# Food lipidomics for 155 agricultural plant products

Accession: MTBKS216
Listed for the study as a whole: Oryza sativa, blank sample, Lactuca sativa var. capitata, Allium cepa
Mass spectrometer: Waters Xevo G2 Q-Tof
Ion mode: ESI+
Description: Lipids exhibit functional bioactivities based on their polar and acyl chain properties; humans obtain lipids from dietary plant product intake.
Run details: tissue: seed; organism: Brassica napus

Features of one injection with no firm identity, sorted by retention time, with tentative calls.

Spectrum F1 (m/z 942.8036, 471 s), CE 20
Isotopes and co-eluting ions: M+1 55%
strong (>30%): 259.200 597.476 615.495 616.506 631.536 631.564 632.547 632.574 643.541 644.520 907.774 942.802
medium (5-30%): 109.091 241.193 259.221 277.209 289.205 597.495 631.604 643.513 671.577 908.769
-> Ion formula C59H108NO7+; adduct and structure open. A better scan would help confirm this.
Assigned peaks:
- 942.802 C59H108NO7+ (precursor)
- 908.769 C58H102NO6+ loss of CH6O
- 907.774 C59H103O6+ loss of H2O + NH3
- 632.574 C41H76O4+•
- 632.547 C36H74NO7+
- 631.604 C42H79O3+
- 631.564 C41H75O4+
- 616.506 C39H68O5+•
- 597.476 C38H63NO4+•
- 289.205 C18H27NO2+•

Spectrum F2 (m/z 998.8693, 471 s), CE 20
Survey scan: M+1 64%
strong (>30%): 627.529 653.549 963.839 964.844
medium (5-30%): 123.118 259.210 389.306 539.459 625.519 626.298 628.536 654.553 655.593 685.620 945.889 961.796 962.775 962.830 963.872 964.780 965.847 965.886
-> Ion formula probably C63H116NO7+.
Assigned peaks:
- 964.844 C63H112O6+•
- 963.839 C63H111O6+ loss of H2O + NH3
- 962.830 C63H110O6+•
- 655.593 C43H77NO3+•
- 653.549 C43H73O4+
- 625.519 C41H69O4+
- 389.306 C25H41O3+

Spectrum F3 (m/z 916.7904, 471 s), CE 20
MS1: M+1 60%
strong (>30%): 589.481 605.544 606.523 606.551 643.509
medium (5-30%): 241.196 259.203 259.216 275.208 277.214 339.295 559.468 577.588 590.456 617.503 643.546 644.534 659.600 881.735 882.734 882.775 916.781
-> Ion formula C57H106NO7+; adduct and structure open. A better scan would help confirm this.

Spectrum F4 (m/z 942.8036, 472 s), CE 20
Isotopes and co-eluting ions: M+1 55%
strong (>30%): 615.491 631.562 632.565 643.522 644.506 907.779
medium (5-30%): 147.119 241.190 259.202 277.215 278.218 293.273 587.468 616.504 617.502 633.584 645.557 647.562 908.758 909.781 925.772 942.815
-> Ion formula C59H108NO7+; adduct and structure open. A better scan would help confirm this.

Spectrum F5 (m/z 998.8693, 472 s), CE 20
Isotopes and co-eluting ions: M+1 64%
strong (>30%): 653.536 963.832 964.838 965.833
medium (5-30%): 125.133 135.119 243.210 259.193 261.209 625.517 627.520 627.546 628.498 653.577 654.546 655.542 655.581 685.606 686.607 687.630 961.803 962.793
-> Ion formula C63H116NO7+; adduct and structure open.

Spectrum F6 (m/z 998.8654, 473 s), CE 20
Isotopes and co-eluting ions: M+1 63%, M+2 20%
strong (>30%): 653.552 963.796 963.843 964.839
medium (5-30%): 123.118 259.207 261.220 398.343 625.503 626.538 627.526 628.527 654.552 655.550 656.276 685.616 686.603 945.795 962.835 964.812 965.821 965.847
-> Ion formula C63H116NO7+; adduct and structure open. A better scan would help confirm this.

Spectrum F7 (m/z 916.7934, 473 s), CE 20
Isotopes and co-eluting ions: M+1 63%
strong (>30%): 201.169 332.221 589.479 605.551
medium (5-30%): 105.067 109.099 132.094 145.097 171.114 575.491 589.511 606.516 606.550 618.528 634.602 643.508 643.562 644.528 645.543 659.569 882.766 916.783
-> Ion formula C57H106NO7+; adduct and structure open. A better scan would help confirm this.

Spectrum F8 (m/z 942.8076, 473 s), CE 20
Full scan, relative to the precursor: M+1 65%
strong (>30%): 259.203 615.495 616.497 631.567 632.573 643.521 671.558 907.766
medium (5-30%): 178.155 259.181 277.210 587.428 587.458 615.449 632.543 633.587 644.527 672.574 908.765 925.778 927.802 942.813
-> Ion formula probably C59H108NO7+.

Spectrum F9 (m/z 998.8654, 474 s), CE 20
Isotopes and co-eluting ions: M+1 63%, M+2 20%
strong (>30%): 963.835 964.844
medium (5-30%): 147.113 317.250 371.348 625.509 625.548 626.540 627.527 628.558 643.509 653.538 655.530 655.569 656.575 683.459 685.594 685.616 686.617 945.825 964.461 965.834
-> Ion formula probably C63H116NO7+.
Assigned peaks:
- 964.844 C63H112O6+•
- 963.835 C63H111O6+ loss of H2O + NH3
- 945.825 C63H109O5+ loss of 2 H2O + NH3
- 686.617 C45H82O4+•
- 685.616 C45H81O4+
- 685.594 C41H81O7+
- 656.575 C43H76O4+•
- 655.569 C43H75O4+
- 655.530 C42H71O5+
- 625.509 C40H67NO4+•

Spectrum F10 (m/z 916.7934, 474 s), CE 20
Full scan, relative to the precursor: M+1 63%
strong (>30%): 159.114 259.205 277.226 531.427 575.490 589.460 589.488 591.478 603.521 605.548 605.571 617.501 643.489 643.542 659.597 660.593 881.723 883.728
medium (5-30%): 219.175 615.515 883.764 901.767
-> Ion formula probably C57H106NO7+. A better scan would help confirm this.

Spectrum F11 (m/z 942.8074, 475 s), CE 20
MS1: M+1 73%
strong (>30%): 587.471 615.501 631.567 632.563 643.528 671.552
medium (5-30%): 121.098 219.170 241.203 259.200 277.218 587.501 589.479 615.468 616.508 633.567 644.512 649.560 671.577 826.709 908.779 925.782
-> Ion formula probably C59H108NO7+.
Assigned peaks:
- 925.782 C59H105O7+ loss of NH3
- 908.779 C59H104O6+•
- 826.709 C56H92NO3+ loss of C3H16O4
- 671.552 C42H73NO5+•
- 643.528 C41H71O5+
- 632.563 C40H74NO4+
- 631.567 C41H75O4+
- 616.508 C39H68O5+•
- 615.501 C39H67O5+
- 587.501 C38H67O4+

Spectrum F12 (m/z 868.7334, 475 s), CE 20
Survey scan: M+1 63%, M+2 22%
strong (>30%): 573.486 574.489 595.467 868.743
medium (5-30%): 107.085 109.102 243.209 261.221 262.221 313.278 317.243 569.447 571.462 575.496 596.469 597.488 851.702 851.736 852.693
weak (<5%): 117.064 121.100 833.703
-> Ion formula C55H98NO6+; adduct and structure open. A better scan would help confirm this.
Assigned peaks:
- 868.743 C55H98NO6+ (precursor)
- 833.703 C55H93O5+ loss of H2O + NH3
- 597.488 C39H65O4+
- 573.486 C37H65O4+
- 261.221 C18H29O+
- 109.102 C8H13+
- 107.085 C8H11+

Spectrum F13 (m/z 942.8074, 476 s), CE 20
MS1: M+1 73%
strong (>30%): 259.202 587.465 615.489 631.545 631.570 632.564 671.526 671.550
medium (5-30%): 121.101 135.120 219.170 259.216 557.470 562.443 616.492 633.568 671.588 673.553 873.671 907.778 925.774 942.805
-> Ion formula probably C59H108NO7+. A better scan would help confirm this.

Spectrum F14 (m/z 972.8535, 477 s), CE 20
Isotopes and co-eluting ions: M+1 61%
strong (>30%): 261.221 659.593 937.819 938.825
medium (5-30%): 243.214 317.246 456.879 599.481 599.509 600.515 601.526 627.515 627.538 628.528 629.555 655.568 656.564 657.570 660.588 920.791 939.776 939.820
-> Ion formula probably C61H114NO7+.
Assigned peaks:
- 939.820 C60H109NO6+•
- 938.825 C61H110O6+•
- 937.819 C61H109O6+ loss of H2O + NH3
- 656.564 C42H74NO4+
- 655.568 C43H75O4+
- 628.528 C40H70NO4+
- 261.221 C18H29O+

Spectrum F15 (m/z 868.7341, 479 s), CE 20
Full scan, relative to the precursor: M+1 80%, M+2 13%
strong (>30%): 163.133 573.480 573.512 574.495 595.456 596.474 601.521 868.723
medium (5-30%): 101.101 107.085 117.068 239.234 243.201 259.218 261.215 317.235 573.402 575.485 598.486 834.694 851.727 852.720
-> Ion formula C55H98NO6+; adduct and structure open. A better scan would help confirm this.

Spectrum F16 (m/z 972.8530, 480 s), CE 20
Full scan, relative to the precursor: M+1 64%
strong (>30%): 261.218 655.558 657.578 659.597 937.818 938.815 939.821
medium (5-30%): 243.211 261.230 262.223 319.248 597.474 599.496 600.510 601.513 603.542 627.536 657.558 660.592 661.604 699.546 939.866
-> Ion formula probably C61H114NO7+.
Assigned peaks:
- 939.821 C60H109NO6+•
- 938.815 C60H108NO6+ loss of CH6O
- 937.818 C61H109O6+ loss of H2O + NH3
- 660.592 C42H78NO4+
- 659.597 C43H79O4+
- 627.536 C41H71O4+
- 600.510 C39H68O4+•
- 597.474 C35H65O7+
- 319.248 C17H35O5+
- 243.211 C18H27+

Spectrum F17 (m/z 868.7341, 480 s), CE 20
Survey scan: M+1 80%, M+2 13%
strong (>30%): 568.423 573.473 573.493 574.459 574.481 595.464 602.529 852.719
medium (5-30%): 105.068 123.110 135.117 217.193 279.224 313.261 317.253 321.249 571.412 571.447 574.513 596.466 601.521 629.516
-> Ion formula C55H98NO6+; adduct and structure open.

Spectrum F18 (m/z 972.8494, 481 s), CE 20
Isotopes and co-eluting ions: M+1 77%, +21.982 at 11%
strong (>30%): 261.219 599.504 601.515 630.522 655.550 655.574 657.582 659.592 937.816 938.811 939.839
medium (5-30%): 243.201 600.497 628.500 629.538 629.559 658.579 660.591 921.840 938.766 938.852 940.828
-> Ion formula probably C61H114NO7+.

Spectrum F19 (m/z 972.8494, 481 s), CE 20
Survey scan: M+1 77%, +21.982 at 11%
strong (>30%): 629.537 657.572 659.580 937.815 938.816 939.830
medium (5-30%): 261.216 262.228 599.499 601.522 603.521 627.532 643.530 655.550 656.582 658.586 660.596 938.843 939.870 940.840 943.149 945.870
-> Ion formula probably C61H114NO7+.
Assigned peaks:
- 939.830 C60H109NO6+•
- 938.816 C60H108NO6+ loss of CH6O
- 659.580 C39H79O7+
- 657.572 C42H75NO4+•
- 656.582 C39H78NO6+
- 655.550 C39H75O7+
- 643.530 C41H71O5+
- 629.537 C37H73O7+
- 627.532 C41H71O4+
- 603.521 C35H71O7+
- 601.522 C39H69O4+

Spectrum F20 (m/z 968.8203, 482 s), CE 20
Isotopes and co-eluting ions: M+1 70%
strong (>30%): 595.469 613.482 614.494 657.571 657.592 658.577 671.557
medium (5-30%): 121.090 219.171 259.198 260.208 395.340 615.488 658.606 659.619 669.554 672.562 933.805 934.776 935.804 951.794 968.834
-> Ion formula probably C61H110NO7+.
Assigned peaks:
- 968.834 C61H110NO7+ (precursor)
- 659.619 C40H83O6+
- 658.606 C47H78O+•
- 657.571 C42H75NO4+•
- 614.494 C39H66O5+•
- 613.482 C39H65O5+
- 595.469 C39H63O4+

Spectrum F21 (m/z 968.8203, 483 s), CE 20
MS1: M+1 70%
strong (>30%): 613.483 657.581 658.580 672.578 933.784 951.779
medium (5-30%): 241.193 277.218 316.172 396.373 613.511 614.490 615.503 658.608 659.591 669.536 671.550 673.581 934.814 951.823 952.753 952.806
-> Ion formula probably C61H110NO7+.
Assigned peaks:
- 952.806 C61H108O7+•
- 951.823 C61H109NO6+•
- 672.578 C39H78NO7+
- 671.550 C42H73NO5+•
- 669.536 C42H71NO5+•
- 658.580 C42H76NO4+
- 657.581 C43H77O4+
- 614.490 C39H66O5+•
- 613.483 C39H65O5+
- 396.373 C29H48+•
- 277.218 C18H29O2+

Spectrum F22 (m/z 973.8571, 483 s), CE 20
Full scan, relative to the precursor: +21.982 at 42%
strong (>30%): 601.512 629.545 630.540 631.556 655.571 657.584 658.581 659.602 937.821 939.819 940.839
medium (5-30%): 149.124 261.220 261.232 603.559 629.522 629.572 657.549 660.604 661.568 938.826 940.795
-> Ion formula probably C61H114NO7+. The selected precursor is its M+1 isotope peak.
